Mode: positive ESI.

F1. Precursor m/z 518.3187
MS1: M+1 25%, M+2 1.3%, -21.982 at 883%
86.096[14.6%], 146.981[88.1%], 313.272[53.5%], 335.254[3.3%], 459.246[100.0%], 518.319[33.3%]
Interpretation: Tentatively the lipid LPC 16:0 (C24H50NO7P, [M+Na]+). (p = 0.64). Eluted at 179 s. Energy setting: 27.
Annotated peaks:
- 518.319 C24H50NNaO7P+ (precursor)
- 459.246 C21H41NaO7P+ (loss of C3H9N)
- 313.272 C19H37O3+
- 146.981 C2H5NaO4P+
- 86.096 C5H12N+

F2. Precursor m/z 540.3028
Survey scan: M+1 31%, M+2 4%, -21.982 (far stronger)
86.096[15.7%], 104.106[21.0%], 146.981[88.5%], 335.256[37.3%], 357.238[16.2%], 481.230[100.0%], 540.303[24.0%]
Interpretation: Tentatively the lipid LPC 18:3 (C26H48NO7P, [M+Na]+). (p = 0.63). Eluted at 108 s. Energy setting: 27.
Annotated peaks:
- 540.303 C26H48NNaO7P+ (precursor)
- 481.230 C23H39NaO7P+ (loss of C3H9N)
- 146.981 C2H5NaO4P+
- 104.106 C5H14NO+
- 86.096 C5H12N+

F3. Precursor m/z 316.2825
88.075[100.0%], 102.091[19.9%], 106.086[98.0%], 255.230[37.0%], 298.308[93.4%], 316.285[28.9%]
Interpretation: Likely formula C18H37NO3 ([M+H]+, ion C18H38NO3+). (p = 0.77) The spectrum may be mixed. Eluted at 123 s. Energy setting: 27.
Possible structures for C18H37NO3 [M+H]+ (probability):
- N,N-bis(2-hydroxyethyl)tetradecanamide, CCCCCCCCCCCCCC(=O)N(CCO)CCO, p=50%
- something else, p=50%
Annotated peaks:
- 316.285 C18H38NO3+ (precursor)
- 255.230 C16H31O2+ (loss of C2H7NO)
- 106.086 C4H12NO2+
- 102.091 C5H12NO+
- 88.075 C4H10NO+

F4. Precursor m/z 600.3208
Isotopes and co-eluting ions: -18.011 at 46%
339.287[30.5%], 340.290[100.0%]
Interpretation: Ion formula C27H52O12P+; adduct and structure open. What was isolated is the M+1 isotope of that ion. Eluted at 137 s. Energy setting: 27.

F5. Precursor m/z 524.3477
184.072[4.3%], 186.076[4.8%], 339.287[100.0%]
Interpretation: Tentative formulas, best first: C31H46N3O4+ (score 0.12, explains 91%). The spectrum may be mixed. Eluted at 148 s. Energy setting: 27.

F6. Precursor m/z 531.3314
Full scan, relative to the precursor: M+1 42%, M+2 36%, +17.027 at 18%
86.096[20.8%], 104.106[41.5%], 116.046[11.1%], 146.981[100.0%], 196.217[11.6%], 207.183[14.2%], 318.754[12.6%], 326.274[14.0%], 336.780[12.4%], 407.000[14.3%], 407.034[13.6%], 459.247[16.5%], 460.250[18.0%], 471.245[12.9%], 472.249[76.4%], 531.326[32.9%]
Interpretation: Small ions: 104.106 C5H14NO+, 86.096 C5H12N+. Eluted at 174 s. Energy setting: 27.

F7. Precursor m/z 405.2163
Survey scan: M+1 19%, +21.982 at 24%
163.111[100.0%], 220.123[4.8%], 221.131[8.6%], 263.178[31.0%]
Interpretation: Tentative formulas, best first: C25H29N2O3+ (score 0.48, explains 100%). Eluted at 192 s. Energy setting: 27.

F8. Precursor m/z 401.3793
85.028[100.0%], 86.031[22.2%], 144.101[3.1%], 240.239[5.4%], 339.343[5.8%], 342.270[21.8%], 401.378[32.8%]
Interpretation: Best ion formula, uncertain: C24H50NO3+. What was isolated is the M+1 isotope of that ion. (p = 0.85) The spectrum may be mixed. Eluted at 189 s. Energy setting: 27.

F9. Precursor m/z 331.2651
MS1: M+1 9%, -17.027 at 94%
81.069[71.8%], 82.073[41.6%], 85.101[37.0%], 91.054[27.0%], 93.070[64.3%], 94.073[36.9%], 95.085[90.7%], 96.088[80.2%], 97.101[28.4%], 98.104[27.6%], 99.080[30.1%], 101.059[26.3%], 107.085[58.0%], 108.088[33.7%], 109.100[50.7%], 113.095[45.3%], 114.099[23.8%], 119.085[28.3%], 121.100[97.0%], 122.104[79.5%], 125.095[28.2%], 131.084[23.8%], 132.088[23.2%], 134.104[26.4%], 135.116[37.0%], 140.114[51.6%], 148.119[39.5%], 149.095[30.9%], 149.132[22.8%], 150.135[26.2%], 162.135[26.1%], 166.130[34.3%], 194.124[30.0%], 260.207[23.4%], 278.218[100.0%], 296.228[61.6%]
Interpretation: Mass differences fit H2O + NH3 to 296.228. Small ions: 131.084 C10H11+, 121.100 C9H13+, 119.085 C9H11+, 109.100 C8H13+, 107.085 C8H11+, 97.101 C7H13+, 95.085 C7H11+, 93.070 C7H9+, 91.054 C7H7+, 85.101 C6H13+, 81.069 C6H9+. Eluted at 90 s. Energy setting: 27.

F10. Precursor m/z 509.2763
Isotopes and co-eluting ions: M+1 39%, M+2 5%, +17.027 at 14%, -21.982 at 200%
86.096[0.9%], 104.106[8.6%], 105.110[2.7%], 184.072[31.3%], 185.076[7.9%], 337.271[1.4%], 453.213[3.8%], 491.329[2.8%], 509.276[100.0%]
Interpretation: Mass differences fit C4H8 to 453.213. Small ions: 104.106 C5H14NO+. Eluted at 170 s. Energy setting: 27.

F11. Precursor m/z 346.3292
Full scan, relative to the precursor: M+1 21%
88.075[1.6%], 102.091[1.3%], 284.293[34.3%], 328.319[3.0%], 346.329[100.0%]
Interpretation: [M+H]+ of C20H43NO3; a weak lead is 2-[2-(2-hydroxyethoxy)ethyl-tetradecylamino]ethanol, CCCCCCCCCCCCCCN(CCO)CCOCCO or something close to it. (p = 0.65). Eluted at 93 s. Energy setting: 27.
Possible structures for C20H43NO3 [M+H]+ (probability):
- 2-[2-(2-hydroxyethoxy)ethyl-tetradecylamino]ethanol, CCCCCCCCCCCCCCN(CCO)CCOCCO, p=65%
- something else, p=35%
Annotated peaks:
- 346.329 C20H44NO3+ (precursor)
- 328.319 C20H42NO2+ (loss of H2O)
- 284.293 C18H38NO+ (loss of C2H6O2)
- 88.075 C4H10NO+

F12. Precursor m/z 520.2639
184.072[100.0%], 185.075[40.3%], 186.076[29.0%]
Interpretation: Tentatively the lipid LPS 18:3 (C24H42NO9P, [M+H]+). (p = 0.52) The spectrum may be mixed. Eluted at 100 s. Energy setting: 27.
Annotated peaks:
- 184.072 C5H15NO4P+

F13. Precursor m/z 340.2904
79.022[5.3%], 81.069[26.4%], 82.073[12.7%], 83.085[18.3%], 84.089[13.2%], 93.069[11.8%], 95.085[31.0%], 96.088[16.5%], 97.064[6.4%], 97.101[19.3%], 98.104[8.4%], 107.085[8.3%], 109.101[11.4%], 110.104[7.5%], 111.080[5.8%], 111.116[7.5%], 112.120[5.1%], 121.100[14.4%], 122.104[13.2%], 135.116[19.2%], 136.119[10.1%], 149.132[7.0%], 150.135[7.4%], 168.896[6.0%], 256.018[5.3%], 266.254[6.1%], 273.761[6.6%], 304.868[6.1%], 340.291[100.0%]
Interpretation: Small ions: 135.116 C10H15+, 121.100 C9H13+, 111.116 C8H15+, 109.101 C8H13+, 107.085 C8H11+, 97.101 C7H13+, 95.085 C7H11+, 93.069 C7H9+, 83.085 C6H11+, 81.069 C6H9+. Eluted at 141 s. Energy setting: 27.

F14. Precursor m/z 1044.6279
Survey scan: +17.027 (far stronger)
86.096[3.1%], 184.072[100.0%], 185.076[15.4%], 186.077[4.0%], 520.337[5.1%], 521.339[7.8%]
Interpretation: Best ion formula, uncertain: C52H97NNaO14P2+. This ion alone may not settle the call. (p = 0.82). Eluted at 143 s. Energy setting: 27.

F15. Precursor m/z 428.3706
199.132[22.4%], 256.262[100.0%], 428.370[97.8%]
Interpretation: Tentative formulas, best first: C25H50NO4+ (score 0.81, explains 75%). If right, neutral C25H49NO4, [M+H]+. If C25H50NO4+: peaks explained: 256.262 C16H34NO+, 199.132 C11H19O3+. Eluted at 133 s. Energy setting: 27.

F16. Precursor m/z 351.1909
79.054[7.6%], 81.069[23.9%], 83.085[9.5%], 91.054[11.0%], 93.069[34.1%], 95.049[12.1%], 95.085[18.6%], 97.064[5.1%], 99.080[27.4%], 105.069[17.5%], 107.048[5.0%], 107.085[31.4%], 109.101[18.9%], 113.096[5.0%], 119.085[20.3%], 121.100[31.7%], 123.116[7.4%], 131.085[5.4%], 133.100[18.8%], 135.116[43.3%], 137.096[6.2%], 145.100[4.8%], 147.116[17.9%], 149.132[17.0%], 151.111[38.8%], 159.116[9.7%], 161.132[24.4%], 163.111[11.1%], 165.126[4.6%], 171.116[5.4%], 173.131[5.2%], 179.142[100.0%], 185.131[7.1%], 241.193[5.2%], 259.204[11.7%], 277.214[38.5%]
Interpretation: Tentative formulas, best first: C18H27N2O5+ (score 0.31, explains 91%); C21H28NaO3+ (score 0.11, explains 94%). Small ions: 171.116 C13H15+, 161.132 C12H17+, 159.116 C12H15+, 149.132 C11H17+, 147.116 C11H15+, 135.116 C10H15+, 133.100 C10H13+, 131.085 C10H11+, 123.116 C9H15+, 121.100 C9H13+, 119.085 C9H11+, 109.101 C8H13+, 107.085 C8H11+, 105.069 C8H9+, 95.085 C7H11+, 93.069 C7H9+, 91.054 C7H7+, 83.085 C6H11+, 81.069 C6H9+, 79.054 C6H7+. The spectrum may be mixed. Eluted at 95 s. Energy setting: 27.

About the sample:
Organism or sample type: Helicoverpa armigera
MS platform: Thermo Fusion Tribrid Orbitrap
Time: early response (0.5-6 h)
Medium: artificial diet
Treatment: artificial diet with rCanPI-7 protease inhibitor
Material: whole larvae
Method: positive mode
Run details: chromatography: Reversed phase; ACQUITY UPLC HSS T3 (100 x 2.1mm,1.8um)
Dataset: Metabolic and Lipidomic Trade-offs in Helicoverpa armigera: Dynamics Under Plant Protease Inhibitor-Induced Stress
